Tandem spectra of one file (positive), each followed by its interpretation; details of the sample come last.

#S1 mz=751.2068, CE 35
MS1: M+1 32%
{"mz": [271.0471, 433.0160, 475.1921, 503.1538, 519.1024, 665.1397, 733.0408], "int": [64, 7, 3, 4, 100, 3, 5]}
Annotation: Candidate ion formulas, none certain: C28H40N4O18P+, score 0.15. Retention time: 52.0 min.

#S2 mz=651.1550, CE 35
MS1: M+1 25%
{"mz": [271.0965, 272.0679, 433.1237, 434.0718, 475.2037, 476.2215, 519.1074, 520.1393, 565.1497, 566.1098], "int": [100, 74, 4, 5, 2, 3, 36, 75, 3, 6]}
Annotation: Ion C29H31O17+, likely [M+H]+ of C29H30O17; structure open. This scan alone may not settle the call. Retention time: 52.0 min.
Fragment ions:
  m/z 271.0965 C16H15O4+
  m/z 272.0679 C15H12O5+•

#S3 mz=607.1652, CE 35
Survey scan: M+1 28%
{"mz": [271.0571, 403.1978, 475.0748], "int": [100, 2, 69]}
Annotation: Ion formula C28H31O15+; adduct and structure open. This scan alone may not settle the call. Some main peaks are unassigned, so the spectrum may be mixed. Retention time: 52.0 min.

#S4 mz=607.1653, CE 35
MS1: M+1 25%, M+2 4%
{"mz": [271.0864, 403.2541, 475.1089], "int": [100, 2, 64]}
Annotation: Ion formula C28H31O15+; adduct and structure open. This scan alone may not settle the call. Some main peaks are unassigned, so the spectrum may be mixed. Retention time: 52.0 min.

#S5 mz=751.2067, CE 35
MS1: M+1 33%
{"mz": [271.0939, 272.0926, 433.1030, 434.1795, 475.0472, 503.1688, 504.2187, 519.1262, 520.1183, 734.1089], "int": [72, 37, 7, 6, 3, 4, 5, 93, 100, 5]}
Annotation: Candidate ion formulas, none certain: C28H40N4O18P+, score 0.11. Retention time: 52.0 min.

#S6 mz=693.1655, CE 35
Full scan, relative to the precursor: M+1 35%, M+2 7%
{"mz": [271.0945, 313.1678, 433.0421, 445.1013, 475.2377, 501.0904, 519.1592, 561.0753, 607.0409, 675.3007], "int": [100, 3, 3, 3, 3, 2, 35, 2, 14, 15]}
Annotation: Candidate ion formulas, none certain: C23H39N2O18P2+, score 0.15. Retention time: 52.0 min.

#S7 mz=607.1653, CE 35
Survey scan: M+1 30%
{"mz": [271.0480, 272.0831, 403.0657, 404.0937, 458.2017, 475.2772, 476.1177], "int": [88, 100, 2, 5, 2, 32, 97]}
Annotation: Ion C28H31O15+, likely [M+H]+ of C28H30O15; structure open. This scan alone may not settle the call. Retention time: 52.0 min.
Fragment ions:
  m/z 272.0831 C19H12O2+•
  m/z 476.1177 C19H24O14+•

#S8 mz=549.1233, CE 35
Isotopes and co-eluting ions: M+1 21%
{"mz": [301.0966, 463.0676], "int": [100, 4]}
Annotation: Ion formula C25H25O14+; adduct and structure open. This scan alone may not settle the call. Some main peaks are unassigned, so the spectrum may be mixed. Retention time: 52.1 min.

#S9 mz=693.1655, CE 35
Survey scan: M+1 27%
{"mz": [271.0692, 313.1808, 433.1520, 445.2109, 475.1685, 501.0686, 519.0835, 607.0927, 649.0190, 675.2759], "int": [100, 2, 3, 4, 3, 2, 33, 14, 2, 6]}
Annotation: Candidate ion formulas, none certain: C30H30N4NaO14+, score 0.17. Retention time: 52.1 min.

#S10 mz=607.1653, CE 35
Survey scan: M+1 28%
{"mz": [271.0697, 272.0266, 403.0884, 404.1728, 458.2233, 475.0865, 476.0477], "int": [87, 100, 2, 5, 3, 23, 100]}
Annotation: Ion formula C28H31O15+; adduct and structure open. This scan alone may not settle the call. Some main peaks are unassigned, so the spectrum may be mixed. Retention time: 52.1 min.

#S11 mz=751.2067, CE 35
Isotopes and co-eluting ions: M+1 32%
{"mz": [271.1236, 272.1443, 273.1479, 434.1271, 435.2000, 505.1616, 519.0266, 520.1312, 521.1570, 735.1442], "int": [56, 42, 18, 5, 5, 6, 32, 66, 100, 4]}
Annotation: Candidate ion formulas, none certain: C28H40N4O18P+, score 0.09. Retention time: 52.1 min.

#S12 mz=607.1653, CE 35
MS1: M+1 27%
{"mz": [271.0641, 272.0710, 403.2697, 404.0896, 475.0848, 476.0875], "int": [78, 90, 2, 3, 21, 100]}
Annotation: Ion formula C28H31O15+; adduct and structure open. This scan alone may not settle the call. Some main peaks are unassigned, so the spectrum may be mixed. Retention time: 52.1 min.

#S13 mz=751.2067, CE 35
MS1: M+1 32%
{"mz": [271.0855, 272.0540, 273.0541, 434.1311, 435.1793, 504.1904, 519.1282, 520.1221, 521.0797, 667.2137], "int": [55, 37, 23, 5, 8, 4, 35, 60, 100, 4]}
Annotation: Candidate ion formulas, none certain: C28H40N4O18P+, score 0.09. Retention time: 52.1 min.

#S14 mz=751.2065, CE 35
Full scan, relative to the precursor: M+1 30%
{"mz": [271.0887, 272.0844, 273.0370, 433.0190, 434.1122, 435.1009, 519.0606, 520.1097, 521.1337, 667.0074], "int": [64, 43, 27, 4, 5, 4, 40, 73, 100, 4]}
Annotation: Candidate ion formulas, none certain: C28H40N4O18P+, score 0.12. Retention time: 52.1 min.

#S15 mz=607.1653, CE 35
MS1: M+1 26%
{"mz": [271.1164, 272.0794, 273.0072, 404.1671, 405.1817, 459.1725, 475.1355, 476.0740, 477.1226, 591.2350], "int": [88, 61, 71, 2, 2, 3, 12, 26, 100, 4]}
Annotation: Ion formula C28H31O15+; adduct and structure open. This scan alone may not settle the call. Retention time: 52.1 min.

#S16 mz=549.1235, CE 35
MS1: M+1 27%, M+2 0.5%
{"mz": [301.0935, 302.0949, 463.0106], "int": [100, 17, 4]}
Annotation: Ion formula C25H25O14+; adduct and structure open. This scan alone may not settle the call. Retention time: 52.1 min.

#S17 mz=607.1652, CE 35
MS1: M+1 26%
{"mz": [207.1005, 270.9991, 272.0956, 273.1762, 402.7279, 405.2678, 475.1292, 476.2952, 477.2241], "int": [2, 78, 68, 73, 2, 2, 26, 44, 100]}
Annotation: Ion formula C28H31O15+; adduct and structure open. This scan alone may not settle the call. Some main peaks are unassigned, so the spectrum may be mixed. Retention time: 52.2 min.

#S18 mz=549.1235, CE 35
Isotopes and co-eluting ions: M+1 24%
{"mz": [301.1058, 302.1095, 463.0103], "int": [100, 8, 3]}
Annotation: Likely Chrysoeriol 7-O-(6''-malonyl-glucoside), COc1cc(-c2cc(=O)c3c(O)cc(OC4OC(COC(=O)CC(=O)O)C(O)C(O)C4O)cc3o2)ccc1O or a close isomer (C25H24O14, [M+H]+). This scan alone may not settle the call. Retention time: 52.2 min.
Chance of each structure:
  12% Chrysoeriol 7-O-(6''-malonyl-glucoside), COc1cc(-c2cc(=O)c3c(O)cc(OC4OC(COC(=O)CC(=O)O)C(O)C(O)C4O)cc3o2)ccc1O as [M+H]+
  4% Peonidin 3-(6''-malonyl-glucoside), COc1cc(-c2[o+]c3cc(O)cc(O)c3cc2OC2OC(COC(=O)CC(=O)O)C(O)C(O)C2O)ccc1O as [M]+
  3% Luteolin 4'-methyl ether 7-(6''-malonylglucoside), COc1ccc(-c2cc(=O)c3c(O)cc(OC4OC(COC(=O)CC(=O)O)C(O)C(O)C4O)cc3o2)cc1O as [M+H]+
  81% something else
Fragment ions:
  m/z 301.1058 C17H17O5+

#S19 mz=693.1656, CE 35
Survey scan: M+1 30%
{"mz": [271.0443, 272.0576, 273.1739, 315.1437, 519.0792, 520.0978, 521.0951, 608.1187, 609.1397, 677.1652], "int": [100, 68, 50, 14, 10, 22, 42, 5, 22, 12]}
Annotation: Candidate ion formulas, none certain: C23H39N2O18P2+, score 0.13. Retention time: 52.2 min.

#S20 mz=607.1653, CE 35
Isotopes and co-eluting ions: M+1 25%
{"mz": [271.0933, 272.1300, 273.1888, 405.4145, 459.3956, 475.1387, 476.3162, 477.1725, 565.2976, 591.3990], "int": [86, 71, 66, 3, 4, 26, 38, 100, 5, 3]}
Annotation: Ion formula C28H31O15+; adduct and structure open. This scan alone may not settle the call. Some main peaks are unassigned, so the spectrum may be mixed. Retention time: 52.2 min.

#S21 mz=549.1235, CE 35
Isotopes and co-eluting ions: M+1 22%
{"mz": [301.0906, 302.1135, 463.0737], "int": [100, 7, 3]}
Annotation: Likely Chrysoeriol 7-O-(6''-malonyl-glucoside), COc1cc(-c2cc(=O)c3c(O)cc(OC4OC(COC(=O)CC(=O)O)C(O)C(O)C4O)cc3o2)ccc1O or a close isomer (C25H24O14, [M+H]+). This scan alone may not settle the call. Retention time: 52.2 min.
Chance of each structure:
  12% Chrysoeriol 7-O-(6''-malonyl-glucoside), COc1cc(-c2cc(=O)c3c(O)cc(OC4OC(COC(=O)CC(=O)O)C(O)C(O)C4O)cc3o2)ccc1O as [M+H]+
  4% Peonidin 3-(6''-malonyl-glucoside), COc1cc(-c2[o+]c3cc(O)cc(O)c3cc2OC2OC(COC(=O)CC(=O)O)C(O)C(O)C2O)ccc1O as [M]+
  3% Luteolin 4'-methyl ether 7-(6''-malonylglucoside), COc1ccc(-c2cc(=O)c3c(O)cc(OC4OC(COC(=O)CC(=O)O)C(O)C(O)C4O)cc3o2)cc1O as [M+H]+
  81% something else
Fragment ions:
  m/z 301.0906 C13H17O8+

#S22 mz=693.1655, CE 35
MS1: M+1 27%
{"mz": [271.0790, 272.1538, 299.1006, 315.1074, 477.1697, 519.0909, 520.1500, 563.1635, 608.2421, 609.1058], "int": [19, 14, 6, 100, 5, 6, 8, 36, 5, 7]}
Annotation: Candidate ion formulas, none certain: C30H30N4NaO14+, score 0.11. Retention time: 52.3 min.

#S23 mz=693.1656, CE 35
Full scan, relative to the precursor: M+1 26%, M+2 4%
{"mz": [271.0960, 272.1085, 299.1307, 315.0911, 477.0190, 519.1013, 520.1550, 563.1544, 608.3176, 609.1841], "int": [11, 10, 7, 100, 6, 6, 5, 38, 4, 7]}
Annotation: Candidate ion formulas, none certain: C23H39N2O18P2+, score 0.47. Retention time: 52.3 min.

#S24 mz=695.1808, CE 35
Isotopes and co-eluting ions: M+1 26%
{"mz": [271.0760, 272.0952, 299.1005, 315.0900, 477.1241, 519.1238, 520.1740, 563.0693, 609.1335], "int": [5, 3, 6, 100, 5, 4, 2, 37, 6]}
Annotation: Ion formula C31H35O18+; adduct and structure open. This scan alone may not settle the call. Retention time: 52.4 min.

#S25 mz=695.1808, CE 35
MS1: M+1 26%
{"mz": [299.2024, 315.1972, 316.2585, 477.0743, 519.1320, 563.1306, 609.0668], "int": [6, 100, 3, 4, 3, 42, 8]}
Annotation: Ion formula C31H35O18+; adduct and structure open. This scan alone may not settle the call. Retention time: 52.4 min.

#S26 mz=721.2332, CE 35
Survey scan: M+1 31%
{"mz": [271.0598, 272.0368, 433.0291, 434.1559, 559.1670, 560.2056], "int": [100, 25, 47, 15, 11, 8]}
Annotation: Candidate ion formulas, none certain: C28H42N4O16P+, score 0.11. Retention time: 52.4 min.

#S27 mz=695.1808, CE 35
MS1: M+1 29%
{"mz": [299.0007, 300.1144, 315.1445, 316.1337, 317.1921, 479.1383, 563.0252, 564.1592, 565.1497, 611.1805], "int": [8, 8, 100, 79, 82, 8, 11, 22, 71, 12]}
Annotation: Ion formula C31H35O18+; adduct and structure open. This scan alone may not settle the call. Retention time: 52.4 min.

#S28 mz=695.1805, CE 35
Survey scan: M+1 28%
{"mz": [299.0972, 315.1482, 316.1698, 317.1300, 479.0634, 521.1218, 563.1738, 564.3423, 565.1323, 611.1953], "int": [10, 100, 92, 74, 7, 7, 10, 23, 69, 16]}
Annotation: Ion formula C31H35O18+; adduct and structure open. This scan alone may not settle the call. Retention time: 52.4 min.

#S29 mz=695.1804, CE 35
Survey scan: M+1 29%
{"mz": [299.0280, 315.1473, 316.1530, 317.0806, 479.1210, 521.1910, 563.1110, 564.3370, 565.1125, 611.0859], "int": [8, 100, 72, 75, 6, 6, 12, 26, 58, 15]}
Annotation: Ion formula C31H35O18+; adduct and structure open. This scan alone may not settle the call. Some main peaks are unassigned, so the spectrum may be mixed. Retention time: 52.5 min.

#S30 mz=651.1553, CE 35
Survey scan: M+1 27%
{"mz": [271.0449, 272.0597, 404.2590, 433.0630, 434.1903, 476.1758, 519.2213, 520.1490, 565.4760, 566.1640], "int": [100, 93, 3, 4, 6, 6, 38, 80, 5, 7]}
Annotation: Ion formula C29H31O17+; adduct and structure open. This scan alone may not settle the call. Retention time: 52.5 min.

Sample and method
Listed for the study as a whole: Petroselinum crispum, blank sample
Instrument: LTQ-FT (Thermo Fisher Scientific)
Sample: tissue: shoot; treatment: greenhouse grown, 34S labeled; cultivar: Paramount; organism: Petroselinum crispum
Title: LC-MS analysis of parsley
Repository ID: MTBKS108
